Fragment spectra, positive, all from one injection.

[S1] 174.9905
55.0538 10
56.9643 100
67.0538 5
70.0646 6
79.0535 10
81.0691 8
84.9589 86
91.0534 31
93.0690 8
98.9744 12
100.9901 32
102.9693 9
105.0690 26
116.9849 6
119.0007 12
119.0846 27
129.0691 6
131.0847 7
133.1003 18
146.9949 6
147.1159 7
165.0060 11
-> Likely calcium adduct ion: CaC4H7O5+. A better scan would help confirm this. Confidence 0.91. RT 138 s.

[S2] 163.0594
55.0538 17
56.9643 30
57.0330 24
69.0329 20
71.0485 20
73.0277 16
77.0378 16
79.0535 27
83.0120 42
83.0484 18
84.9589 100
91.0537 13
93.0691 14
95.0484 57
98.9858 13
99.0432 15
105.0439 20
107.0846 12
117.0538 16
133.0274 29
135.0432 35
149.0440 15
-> Tentative composition C6H11O5+. RT 139 s.

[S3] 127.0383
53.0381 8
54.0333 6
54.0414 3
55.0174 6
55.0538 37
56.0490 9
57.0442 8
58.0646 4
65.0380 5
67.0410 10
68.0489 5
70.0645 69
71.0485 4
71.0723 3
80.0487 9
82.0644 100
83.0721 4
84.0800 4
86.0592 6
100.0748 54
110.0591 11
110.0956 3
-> Low-mass fragments fit 65.0380 C5H5+, 57.0442 C2H5N2+, 55.0538 C4H7+, 55.0174 C3H3O+, 54.0333 C3H4N+, 53.0381 C4H5+. RT 139 s.

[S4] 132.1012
55.0536 2
55.9339 12
55.9449 4
56.0491 3
56.9644 2
58.0647 6 C3H8N+ (C3H6O2 lost)
58.9945 4
68.0488 4
69.0692 13 C5H9+ (CH5NO2 lost)
86.0051 15
86.0593 33 C4H8NO+ (C2H6O lost)
86.0956 100 C5H12N+ (CH2O2 lost)
87.0435 4 C4H7O2+ (C2H7N lost)
91.0534 3
92.0570 4
95.0482 2
104.0488 4
105.0692 2
114.0539 4
115.0535 3
117.0563 17
130.0638 3
-> Tentatively Isoleucine, CCC(C)C(N)C(=O)O or a related isomer (C6H13NO2, [M+H]+). Likely class: Carboxylic acids and derivatives. Confidence 0.52. RT 139 s.
Ranked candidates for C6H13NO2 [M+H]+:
  Isoleucine, CCC(C)C(N)C(=O)O: 0.52
  Leucine, CC(C)CC(N)C(=O)O: 0.05
  not listed: 0.43

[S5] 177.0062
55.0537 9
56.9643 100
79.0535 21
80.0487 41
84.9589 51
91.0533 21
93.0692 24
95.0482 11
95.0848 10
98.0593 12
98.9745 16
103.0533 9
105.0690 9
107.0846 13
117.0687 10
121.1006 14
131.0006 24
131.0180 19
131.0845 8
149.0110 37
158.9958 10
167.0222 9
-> Likely calcium adduct ion: CaC4H9O5+. Confidence 0.90. RT 140 s.

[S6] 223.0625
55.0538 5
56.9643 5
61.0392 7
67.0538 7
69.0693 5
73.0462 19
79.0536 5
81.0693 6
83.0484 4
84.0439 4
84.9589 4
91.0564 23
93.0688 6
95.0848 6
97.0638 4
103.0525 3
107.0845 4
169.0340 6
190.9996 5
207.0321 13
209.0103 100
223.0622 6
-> Low-mass fragments fit 95.0848 C7H11+, 93.0688 C7H9+, 81.0693 C6H9+, 67.0538 C5H7+. RT 140 s.

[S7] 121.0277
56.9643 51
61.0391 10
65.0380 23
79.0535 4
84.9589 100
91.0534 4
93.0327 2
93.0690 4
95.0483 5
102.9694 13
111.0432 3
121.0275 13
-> Likely calcium adduct ion: CaCH9N2O2+. Confidence 0.88. RT 140 s.

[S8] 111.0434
53.0381 11 C4H5+ (C2H2O2 lost)
55.0174 37 C3H3O+ (C3H4O lost)
55.0538 100 C4H7+ (C2O2 lost)
56.0490 16
56.9643 44
57.0330 4 C3H5O+ (C3H2O lost)
65.0380 56 C5H5+ (CH2O2 lost)
67.0537 9 C5H7+ (CO2 lost)
68.0490 6
69.0329 10 C4H5O+ (C2H2O lost)
81.0440 10
82.0518 78
83.0484 29 C5H7O+ (CO lost)
83.0596 47
91.0534 11
93.0327 6 C6H5O+ (H2O lost)
93.0441 4
93.0692 10
95.0483 11
97.0067 11
105.0441 6
111.0432 54 C6H7O2+ precursor
-> Ion C6H7O2+, likely [M+H]+ of C6H6O2; structure open. Confidence 0.72. RT 140 s.
Ranked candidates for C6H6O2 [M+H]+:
  Hydroquinone, Oc1ccc(O)cc1: 0.05
  Resorcinol, Oc1cccc(O)c1: 0.04
  Catechol, Oc1ccccc1O: 0.04
  not listed: 0.87

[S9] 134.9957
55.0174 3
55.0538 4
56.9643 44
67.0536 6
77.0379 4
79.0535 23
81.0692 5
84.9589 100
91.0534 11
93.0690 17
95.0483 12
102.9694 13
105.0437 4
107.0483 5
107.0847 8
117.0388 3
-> Likely calcium adduct ion: CaC2H7O4+. Confidence 0.89. RT 140 s.

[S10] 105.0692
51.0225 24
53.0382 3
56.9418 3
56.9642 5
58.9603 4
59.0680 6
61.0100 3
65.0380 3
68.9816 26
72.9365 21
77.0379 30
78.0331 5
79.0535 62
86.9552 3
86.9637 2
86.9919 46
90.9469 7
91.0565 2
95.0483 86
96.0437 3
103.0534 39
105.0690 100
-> Tentative composition C8H9+. RT 141 s.

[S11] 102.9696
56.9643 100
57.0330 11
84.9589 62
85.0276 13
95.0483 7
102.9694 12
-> Likely calcium adduct ion: CaCH3O3+. Confidence 0.91. RT 141 s.

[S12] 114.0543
55.0174 17 C3H3O+ (C2H5NO lost)
55.0538 9 C4H7+ (CHNO2 lost)
57.0695 5
58.0283 5 C2H4NO+ (C3H4O lost)
58.0646 7 C3H8N+ (C2O2 lost)
68.0489 94 C4H6N+ (CH2O2 lost)
69.0329 7 C4H5O+ (CH3NO lost)
69.0692 14
70.0281 12 C3H4NO+ (C2H4O lost)
70.0646 16 C4H8N+ (CO2 lost)
71.0315 19
72.0437 24 C3H6NO+ (C2H2O lost)
79.0536 9
82.0281 5 C4H4NO+ (CH4O lost)
86.0593 54 C4H8NO+ (CO lost)
86.0705 37
86.0959 5
96.0437 9 C5H6NO+ (H2O lost)
96.0800 12
97.0107 16
104.0809 6
114.0542 100 C5H8NO2+ precursor
-> Ion C5H8NO2+, likely [M+H]+ of C5H7NO2; structure open. Confidence 0.87. RT 141 s.

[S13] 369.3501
57.0694 15 C4H9+
67.0536 13 C5H7+
69.0692 16 C5H9+
71.0849 12 C5H11+
73.0461 37
81.0692 29 C6H9+
83.0848 18 C6H11+
91.0566 100
95.0847 36 C7H11+
109.1003 32 C8H13+
110.1036 13
123.1159 13 C9H15+
133.1002 14 C10H13+
135.1159 23 C10H15+
136.1192 16
147.1158 43 C11H15+
148.1191 29
149.1314 12 C11H17+
161.1314 23 C12H17+
162.1347 21
268.9769 16
285.0083 59
-> The ion is C27H45+. Likely class: Steroids and steroid derivatives. A better scan would help confirm this. Confidence 0.98. RT 142 s.
Ranked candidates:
  Cholestan-3-One, CC(C)CCCC(C)C1CCC2C3CCC4CC(=O)CCC4(C)C3CCC12C as [M+H-H2O]+: 0.16
  5-beta-cholestan-3-beta,6-beta-diol, CC(C)CCCC(C)C1CCC2C3CC(O)C4CC(O)CCC4(C)C3CCC12C as [M+H-2H2O]+: 0.06
  5beta-cholestane-3alpha,7alpha-diol, CC(C)CCCC(C)C1CCC2C3C(O)CC4CC(O)CCC4(C)C3CCC12C as [M+H-2H2O]+: 0.06
  5alpha-Hydroxycholesterol, CC(C)CCCC(C)C1CCC2C3CCC4(O)CC(O)CCC4(C)C3CCC12C as [M+H-2H2O]+: 0.05
  CC(C)CCCC(C)C1CCC2C3CCC4CC(O)CC(O)C4(C)C3CCC12C as [M+H-2H2O]+: 0.05
  not listed: 0.62

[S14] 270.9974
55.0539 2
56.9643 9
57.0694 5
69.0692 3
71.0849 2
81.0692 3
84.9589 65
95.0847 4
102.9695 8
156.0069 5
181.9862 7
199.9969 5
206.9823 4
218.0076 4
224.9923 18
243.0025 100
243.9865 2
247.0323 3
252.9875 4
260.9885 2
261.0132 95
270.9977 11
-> Likely calcium adduct ion: CaC6H7N4O6+. Confidence 0.55. RT 142 s.

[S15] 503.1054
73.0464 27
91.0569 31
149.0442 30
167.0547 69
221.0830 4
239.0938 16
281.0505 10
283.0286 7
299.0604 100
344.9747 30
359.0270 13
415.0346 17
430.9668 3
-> Low-mass fragments fit 167.0547 C6H7N4O2+, 149.0442 C6H5N4O+. RT 142 s.

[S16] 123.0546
53.0382 10 C4H5+ (C2H2N2O lost)
54.0415 9
56.9645 3
68.0489 21 C4H6N+ (C2HNO lost)
69.0077 54 C2HN2O+ (C4H6 lost)
78.0332 13 C5H4N+ (CH3NO lost)
79.0365 6
79.0535 6
80.0488 48 C5H6N+ (HNCO lost)
81.0521 100
82.0643 6
94.0280 4 C5H4NO+ (CH3N lost)
94.0643 4
95.0485 3
96.0436 91 C5H6NO+ (HCN lost)
96.0800 9
97.0470 27
106.0033 5
106.0641 5
107.0312 4
109.0512 4
112.0384 86
-> Ion C6H7N2O+, likely [M+H]+ of C6H6N2O; structure open. Confidence 0.75. RT 142 s.
Ranked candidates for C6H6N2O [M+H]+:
  Nicotinamide, NC(=O)c1cccnc1: 0.26
  not listed: 0.74

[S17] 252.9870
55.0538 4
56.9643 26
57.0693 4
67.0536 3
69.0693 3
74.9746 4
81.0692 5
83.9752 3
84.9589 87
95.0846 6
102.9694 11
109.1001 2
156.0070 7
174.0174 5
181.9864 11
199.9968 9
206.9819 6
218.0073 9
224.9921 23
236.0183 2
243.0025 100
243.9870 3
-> Likely calcium adduct ion: CaC6H5N4O5+. Confidence 0.62. RT 143 s.

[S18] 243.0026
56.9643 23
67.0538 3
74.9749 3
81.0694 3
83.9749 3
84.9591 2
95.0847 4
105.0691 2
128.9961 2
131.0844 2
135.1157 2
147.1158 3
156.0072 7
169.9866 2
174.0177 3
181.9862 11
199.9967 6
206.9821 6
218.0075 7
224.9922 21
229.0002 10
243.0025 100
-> Likely calcium adduct ion: CaC5H7N4O5+. Confidence 0.58. RT 143 s.

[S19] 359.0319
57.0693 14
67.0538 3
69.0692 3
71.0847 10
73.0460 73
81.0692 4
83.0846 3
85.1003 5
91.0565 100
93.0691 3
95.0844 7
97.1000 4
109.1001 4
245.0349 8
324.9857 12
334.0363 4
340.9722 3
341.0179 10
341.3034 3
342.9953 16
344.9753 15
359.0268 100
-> Low-mass fragments fit 95.0844 C7H11+, 71.0847 C5H11+, 57.0693 C4H9+. RT 143 s.

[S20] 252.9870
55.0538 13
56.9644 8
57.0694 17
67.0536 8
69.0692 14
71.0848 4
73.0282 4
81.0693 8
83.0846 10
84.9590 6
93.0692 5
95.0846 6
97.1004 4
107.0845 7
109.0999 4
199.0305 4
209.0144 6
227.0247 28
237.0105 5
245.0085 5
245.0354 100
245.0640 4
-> No confident match or formula. RT 143 s.

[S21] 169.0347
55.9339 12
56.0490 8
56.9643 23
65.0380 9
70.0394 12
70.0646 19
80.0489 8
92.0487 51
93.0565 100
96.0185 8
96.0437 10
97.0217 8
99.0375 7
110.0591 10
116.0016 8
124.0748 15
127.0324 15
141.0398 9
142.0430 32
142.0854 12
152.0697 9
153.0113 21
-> Tentative composition C5H5N4O3+. A better scan would help confirm this. Much of the strong signal is not assigned to this ion. RT 144 s.

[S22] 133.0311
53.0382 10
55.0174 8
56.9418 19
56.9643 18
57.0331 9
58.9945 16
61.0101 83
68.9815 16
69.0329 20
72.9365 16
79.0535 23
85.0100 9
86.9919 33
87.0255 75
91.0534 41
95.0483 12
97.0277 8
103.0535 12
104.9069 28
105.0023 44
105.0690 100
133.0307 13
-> The ion is C5H9O2S+. A better scan would help confirm this. Much of the strong signal is not assigned to this ion. RT 144 s.

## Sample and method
Species: Homo sapiens
Acquired on: Orbitrap Fusion Lumos
Method: C18 HSS T3, positive mode
Material: plasma (NIST RM 8231 suite)
Group: suite 1 material A
Extract: cold ethanol protein precipitation
Study: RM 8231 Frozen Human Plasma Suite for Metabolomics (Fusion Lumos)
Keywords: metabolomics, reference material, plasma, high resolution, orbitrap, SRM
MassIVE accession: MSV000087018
